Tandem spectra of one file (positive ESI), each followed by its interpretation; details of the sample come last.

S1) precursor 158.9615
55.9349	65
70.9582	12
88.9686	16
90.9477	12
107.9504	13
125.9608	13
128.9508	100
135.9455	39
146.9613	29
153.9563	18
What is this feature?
Likely inorganic or metal-containing ion. Elutes at 3 s.

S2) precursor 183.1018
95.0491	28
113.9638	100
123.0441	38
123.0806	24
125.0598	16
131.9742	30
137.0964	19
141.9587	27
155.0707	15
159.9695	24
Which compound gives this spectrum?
Likely formula C10H14O3 ([M+H]+, ion C10H15O3+). Much of the strong signal is not assigned to this ion. Elutes at 3 s.

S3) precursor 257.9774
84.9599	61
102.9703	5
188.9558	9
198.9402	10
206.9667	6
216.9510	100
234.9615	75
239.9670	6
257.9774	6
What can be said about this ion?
Likely inorganic or metal-containing ion. Elutes at 12 s.

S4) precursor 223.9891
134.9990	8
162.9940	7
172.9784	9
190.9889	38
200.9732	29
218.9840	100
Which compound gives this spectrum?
Likely metal adduct ion. Elutes at 13 s.

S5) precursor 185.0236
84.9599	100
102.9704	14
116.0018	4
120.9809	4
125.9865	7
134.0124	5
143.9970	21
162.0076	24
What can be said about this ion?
Reads as calcium adduct ion (CaC5H9N2O3+). Elutes at 13 s.

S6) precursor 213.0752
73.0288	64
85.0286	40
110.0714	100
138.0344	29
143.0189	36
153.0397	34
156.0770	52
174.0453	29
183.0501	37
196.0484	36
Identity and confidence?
Ion formula probably C6H14KN4O2+. Another ion of the same compound would help confirm this. Elutes at 14 s.

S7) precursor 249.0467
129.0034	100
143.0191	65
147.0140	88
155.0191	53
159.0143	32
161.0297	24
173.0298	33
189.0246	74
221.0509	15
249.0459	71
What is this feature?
Neutral losses: CO to 221.0509, C2H4O2 to 189.0246. Elutes at 15 s.

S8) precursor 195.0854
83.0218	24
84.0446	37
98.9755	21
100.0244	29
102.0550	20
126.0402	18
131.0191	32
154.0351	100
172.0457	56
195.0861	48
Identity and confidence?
Ion formula probably C6H12N4NaO2+. A better scan would help confirm this. Much of the strong signal is not assigned to this ion. Elutes at 15 s.

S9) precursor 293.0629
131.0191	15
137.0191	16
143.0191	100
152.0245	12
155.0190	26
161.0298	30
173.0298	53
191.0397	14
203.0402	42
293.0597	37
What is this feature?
Candidate ion formulas, none certain: C7H18O10P+ (44% of fragment height). Elutes at 16 s.

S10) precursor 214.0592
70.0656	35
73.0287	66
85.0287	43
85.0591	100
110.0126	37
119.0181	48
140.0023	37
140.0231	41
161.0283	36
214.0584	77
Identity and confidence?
Ion formula probably C6H13KN3O3+. Another ion of the same compound would help confirm this. Elutes at 17 s.

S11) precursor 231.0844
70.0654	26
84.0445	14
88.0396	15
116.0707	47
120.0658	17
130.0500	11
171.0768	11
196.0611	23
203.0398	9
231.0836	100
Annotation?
Small ions: 171.0768 C7H11N2O3+, 120.0658 C4H10NO3+, 88.0396 C3H6NO2+, 84.0445 C4H6NO+, 70.0654 C4H8N+. Commonly read as 84.0445 (glutamate or glutamine fragment), 70.0654 (proline immonium), though other structures fit. Elutes at 20 s.

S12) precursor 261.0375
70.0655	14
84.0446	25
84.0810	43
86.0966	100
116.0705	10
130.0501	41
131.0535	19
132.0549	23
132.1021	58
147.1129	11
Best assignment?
Small ions: 130.0501 C5H8NO3+, 116.0705 C5H10NO2+, 84.0810 C5H10N+, 84.0446 C4H6NO+, 70.0655 C4H8N+. Commonly read as 84.0810 (lysine or pipecolate immonium), 84.0446 (glutamate or glutamine fragment), though other structures fit. Elutes at 20 s.

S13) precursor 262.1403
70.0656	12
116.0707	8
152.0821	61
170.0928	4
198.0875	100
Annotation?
Candidate ion formulas, none certain: C10H20N3O5+ (85% of fragment height). The first would be C10H19N3O5 as [M+H]+. If C10H20N3O5+: main product ions: 198.0875 C8H12N3O3+, 170.0928 C7H12N3O2+, 152.0821 C7H10N3O+, 116.0707 C5H10NO2+, 70.0656 C4H8N+. Elutes at 21 s.

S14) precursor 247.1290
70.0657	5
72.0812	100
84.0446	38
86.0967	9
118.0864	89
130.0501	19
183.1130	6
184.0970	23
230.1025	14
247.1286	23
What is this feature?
[M+H]+ of C10H18N2O5, probably gamma-glutamylvaline, CC(C)C(NC(=O)CCC(N)C(=O)O)C(=O)O. Likely class: Carboxylic acids and derivatives. Elutes at 23 s.
Candidates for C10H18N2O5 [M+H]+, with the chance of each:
- 0.70 gamma-glutamylvaline, CC(C)C(NC(=O)CCC(N)C(=O)O)C(=O)O
- 0.04 2-amino-5-[[(1S)-1-carboxybutyl]amino]-5-oxopentanoic acid, CCCC(NC(=O)CCC(N)C(=O)O)C(=O)O
- 0.26 other
Assigned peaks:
- 70.0657 = C4H8N+
- 72.0812 = C4H10N+ valine immonium
- 84.0446 = C4H6NO+
- 86.0967 = C5H12N+
- 118.0864 = C5H12NO2+ from *NC(C(=O)O)C(C)C
- 130.0501 = C5H8NO3+ from *C(=O)CCC(N)C(=O)O
- 183.1130 = C9H15N2O2+ (CH2O2 + H2O lost)
- 184.0970 = C9H14NO3+ (CH5NO2 lost)
- 230.1025 = C10H16NO5+ (NH3 lost)
- 247.1286 = C10H19N2O5+ precursor

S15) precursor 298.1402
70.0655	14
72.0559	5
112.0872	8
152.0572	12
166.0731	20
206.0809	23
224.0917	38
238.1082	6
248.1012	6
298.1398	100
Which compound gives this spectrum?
Composition C13H20N3O5+; not identified further. A better scan would help confirm this. Elutes at 23 s.
Assigned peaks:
- 70.0655 = C4H8N+
- 112.0872 = C5H10N3+
- 166.0731 = C8H10N2O2+•
- 206.0809 = C11H12NO3+ (C2H8N2O2 lost)
- 224.0917 = C11H14NO4+ (C2H6N2O lost)
- 238.1082 = C12H16NO4+ (CH4N2O lost)
- 298.1398 = C13H20N3O5+ precursor

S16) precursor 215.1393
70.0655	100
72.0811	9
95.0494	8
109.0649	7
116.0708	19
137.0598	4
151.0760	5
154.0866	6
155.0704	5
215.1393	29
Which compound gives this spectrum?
Likely formula C10H18N2O3 ([M+H]+, ion C10H19N2O3+). Likely class: Carboxylic acids and derivatives. Elutes at 23 s.
Candidates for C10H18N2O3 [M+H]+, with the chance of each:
- 0.11 H-Pro-Val-OH, CC(C)C(NC(=O)C1CCCN1)C(=O)O
- 0.89 other
Assigned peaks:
- 70.0655 = C4H8N+
- 72.0811 = C4H10N+
- 95.0494 = C6H7O+
- 109.0649 = C7H9O+
- 116.0708 = C5H10NO2+ (C5H9NO lost)
- 137.0598 = C8H9O2+ (C2H10N2O lost)
- 151.0760 = C9H11O2+ (CH8N2O lost)
- 154.0866 = C8H12NO2+ (C2H7NO lost)
- 155.0704 = C8H11O3+ (C2H8N2 lost)
- 215.1393 = C10H19N2O3+ precursor

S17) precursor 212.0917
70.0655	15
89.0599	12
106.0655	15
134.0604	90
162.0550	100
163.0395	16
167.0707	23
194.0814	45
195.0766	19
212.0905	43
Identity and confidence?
Tentatively 2-amino-1-(4-hydroxy-3,5-dimethoxyphenyl)ethanone, COc1cc(C(=O)CN)cc(OC)c1O (C10H13NO4, [M+H]+). Elutes at 24 s.
Candidates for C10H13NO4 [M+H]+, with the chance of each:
- 0.51 2-amino-1-(4-hydroxy-3,5-dimethoxyphenyl)ethanone, COc1cc(C(=O)CN)cc(OC)c1O
- 0.49 other
Assigned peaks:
- 70.0655 = C4H8N+
- 89.0599 = C4H9O2+
- 106.0655 = C7H8N+
- 134.0604 = C8H8NO+ (C2H6O3 lost)
- 162.0550 = C9H8NO2+ (CH6O2 lost)
- 163.0395 = C9H7O3+ (CH7NO lost)
- 167.0707 = C9H11O3+ (CH3NO lost)
- 194.0814 = C10H12NO3+ (H2O lost)
- 212.0905 = C10H14NO4+ precursor

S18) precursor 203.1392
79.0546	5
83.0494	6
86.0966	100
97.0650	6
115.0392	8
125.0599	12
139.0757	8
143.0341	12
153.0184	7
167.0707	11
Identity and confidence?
Likely formula C9H18N2O3 ([M+H]+, ion C9H19N2O3+). Likely class: Carboxylic acids and derivatives. Elutes at 24 s.
Assigned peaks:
- 79.0546 = C6H7+
- 83.0494 = C5H7O+
- 86.0966 = C5H12N+
- 97.0650 = C6H9O+
- 115.0392 = C5H7O3+ (C4H12N2 lost)
- 125.0599 = C7H9O2+ (C2H10N2O lost)
- 139.0757 = C8H11O2+ (CH8N2O lost)

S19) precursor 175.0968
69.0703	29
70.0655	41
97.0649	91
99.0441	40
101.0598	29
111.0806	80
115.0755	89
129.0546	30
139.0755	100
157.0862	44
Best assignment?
Neutral losses: H2O to 157.0862, 2 H2O to 139.0755, C2H4O2 to 115.0755, CH2O2 + H2O to 111.0806. Small ions: 157.0862 C8H13O3+, 129.0546 C6H9O3+, 115.0755 C6H11O2+, 111.0806 C7H11O+, 101.0598 C5H9O2+, 99.0441 C5H7O2+, 97.0649 C6H9O+, 70.0655 C4H8N+, 69.0703 C5H9+. Commonly read as 70.0655 (proline immonium), though other structures fit. Elutes at 25 s.

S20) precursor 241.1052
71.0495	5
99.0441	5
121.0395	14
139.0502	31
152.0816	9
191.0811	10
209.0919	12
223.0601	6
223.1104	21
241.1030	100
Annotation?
Small ions: 152.0816 C7H10N3O+, 121.0395 C6H5N2O+, 99.0441 C5H7O2+, 71.0495 C4H7O+. Elutes at 26 s.

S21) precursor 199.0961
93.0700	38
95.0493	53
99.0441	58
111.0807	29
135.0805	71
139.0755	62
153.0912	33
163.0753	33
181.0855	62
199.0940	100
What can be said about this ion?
Neutral losses: H2O to 181.0855, CH2O2 to 153.0912, C2H4O2 to 139.0755, CH2O2 + H2O to 135.0805. Small ions: 153.0912 C9H13O2+, 139.0755 C8H11O2+, 135.0805 C9H11O+, 111.0807 C7H11O+, 99.0441 C5H7O2+, 95.0493 C6H7O+, 93.0700 C7H9+. Elutes at 27 s.

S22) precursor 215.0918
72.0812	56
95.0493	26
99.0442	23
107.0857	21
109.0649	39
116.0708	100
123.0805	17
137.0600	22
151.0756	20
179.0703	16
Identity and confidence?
Neutral losses: 2 H2O to 179.0703, CH2O2 + H2O to 151.0756. Small ions: 151.0756 C9H11O2+, 137.0600 C8H9O2+, 109.0649 C7H9O+, 107.0857 C8H11+, 99.0442 C5H7O2+, 95.0493 C6H7O+, 72.0812 C4H10N+. Elutes at 28 s.

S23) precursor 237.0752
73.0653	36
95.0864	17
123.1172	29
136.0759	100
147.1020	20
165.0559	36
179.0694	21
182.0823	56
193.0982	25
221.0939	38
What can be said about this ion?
Small ions: 73.0653 C4H9O+. Elutes at 28 s.

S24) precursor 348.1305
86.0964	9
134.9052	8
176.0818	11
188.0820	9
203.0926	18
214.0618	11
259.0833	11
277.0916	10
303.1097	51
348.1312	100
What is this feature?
Ion formula probably C15H18N5O5+. Elutes at 28 s.
Assigned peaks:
- 86.0964 = C5H12N+
- 176.0818 = C9H10N3O+
- 188.0820 = C10H10N3O+
- 214.0618 = C11H8N3O2+
- 259.0833 = C12H11N4O3+ (C3H7NO2 lost)
- 303.1097 = C14H15N4O4+ (CH3NO lost)
- 348.1312 = C15H18N5O5+ precursor

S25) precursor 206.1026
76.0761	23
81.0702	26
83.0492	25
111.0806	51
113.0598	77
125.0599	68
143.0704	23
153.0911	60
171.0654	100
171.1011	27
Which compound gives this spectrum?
Ion formula probably C8H16NO5+. Elutes at 29 s.
Assigned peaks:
- 81.0702 = C6H9+
- 83.0492 = C5H7O+
- 111.0806 = C7H11O+ (CH5NO4 lost)
- 113.0598 = C6H9O2+ (C2H7NO3 lost)
- 125.0599 = C7H9O2+ (CH7NO3 lost)
- 143.0704 = C7H11O3+ (CH5NO2 lost)
- 171.0654 = C8H11O4+ (H2O + NH3 lost)

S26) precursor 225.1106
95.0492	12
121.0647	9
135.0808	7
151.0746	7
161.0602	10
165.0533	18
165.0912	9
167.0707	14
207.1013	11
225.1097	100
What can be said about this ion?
Small ions: 167.0707 C9H11O3+, 165.0912 C10H13O2+, 135.0808 C9H11O+, 121.0647 C8H9O+, 95.0492 C6H7O+. Elutes at 30 s.

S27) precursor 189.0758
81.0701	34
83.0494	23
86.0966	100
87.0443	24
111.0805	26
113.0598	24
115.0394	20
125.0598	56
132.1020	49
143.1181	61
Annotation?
Neutral losses: CH2O2 + H2O to 125.0598. Small ions: 125.0598 C7H9O2+, 115.0394 C5H7O3+, 113.0598 C6H9O2+, 111.0805 C7H11O+, 87.0443 C4H7O2+, 83.0494 C5H7O+, 81.0701 C6H9+. Elutes at 31 s.

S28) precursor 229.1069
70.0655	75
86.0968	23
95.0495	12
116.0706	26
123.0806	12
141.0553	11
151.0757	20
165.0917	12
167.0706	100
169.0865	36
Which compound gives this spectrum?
Neutral losses: C2H4O2 to 169.0865, CH2O2 + H2O to 165.0917. Small ions: 169.0865 C9H13O3+, 167.0706 C9H11O3+, 165.0917 C10H13O2+, 151.0757 C9H11O2+, 141.0553 C7H9O3+, 95.0495 C6H7O+, 86.0968 C5H12N+, 70.0655 C4H8N+. Commonly read as 86.0968 (leucine or isoleucine immonium), 70.0655 (proline immonium), though other structures fit. Elutes at 31 s.

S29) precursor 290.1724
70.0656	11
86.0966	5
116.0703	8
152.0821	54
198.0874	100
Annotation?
Small ions: 116.0703 C5H10NO2+, 86.0966 C5H12N+, 70.0656 C4H8N+. Elutes at 34 s.

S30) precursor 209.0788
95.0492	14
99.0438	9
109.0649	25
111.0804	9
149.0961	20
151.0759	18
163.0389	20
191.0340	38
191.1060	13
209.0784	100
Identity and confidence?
Composition C9H14NaO4+; not identified further. Another ion of the same compound would help confirm this. Elutes at 40 s.

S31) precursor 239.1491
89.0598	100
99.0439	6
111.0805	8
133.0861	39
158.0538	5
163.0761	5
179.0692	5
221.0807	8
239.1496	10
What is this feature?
[M+H]+ of C10H22O6, probably pentaethylene glycol, OCCOCCOCCOCCOCCO. Likely class: Organooxygen compounds. Elutes at 44 s.
Candidates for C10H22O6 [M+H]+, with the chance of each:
- 0.88 pentaethylene glycol, OCCOCCOCCOCCOCCO
- 0.12 other
Assigned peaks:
- 89.0598 = C4H9O2+ from *CCOCCO
- 99.0439 = C5H7O2+
- 111.0805 = C7H11O+
- 133.0861 = C6H13O3+ from *CCOCCOCCO
- 239.1496 = C10H23O6+ precursor

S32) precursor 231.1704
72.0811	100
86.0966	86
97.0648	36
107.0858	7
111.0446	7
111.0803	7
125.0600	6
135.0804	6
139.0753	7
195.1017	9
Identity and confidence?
[M+H]+ of C11H22N2O3; a weak lead is ValylIsoleucine, CCC(C)C(NC(=O)C(N)C(C)C)C(=O)O or something close to it. Likely class: Carboxylic acids and derivatives. Elutes at 49 s.
Assigned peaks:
- 72.0811 = C4H10N+
- 86.0966 = C5H12N+
- 97.0648 = C6H9O+
- 107.0858 = C8H11+
- 111.0446 = C6H7O2+
- 111.0803 = C7H11O+
- 125.0600 = C7H9O2+
- 135.0804 = C9H11O+ (C2H12N2O2 lost)
- 139.0753 = C8H11O2+ (C3H12N2O lost)

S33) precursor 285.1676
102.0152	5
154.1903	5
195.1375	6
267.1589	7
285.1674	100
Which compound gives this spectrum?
Ion formula probably C13H26NaO5+. A better scan would help confirm this. Elutes at 50 s.

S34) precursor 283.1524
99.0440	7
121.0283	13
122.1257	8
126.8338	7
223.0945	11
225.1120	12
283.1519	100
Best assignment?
Ion formula probably C13H24NaO5+. A better scan would help confirm this. Elutes at 50 s.
Assigned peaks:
- 99.0440 = C5H7O2+
- 121.0283 = C7H5O2+
- 223.0945 = C10H16NaO4+ (C3H8O lost)
- 283.1519 = C13H24NaO5+ precursor

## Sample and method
Sample origin: Homo sapiens
Instrument: Q Exactive
Material: skin swab
Project: Pharm vs Control Skin study
Accession: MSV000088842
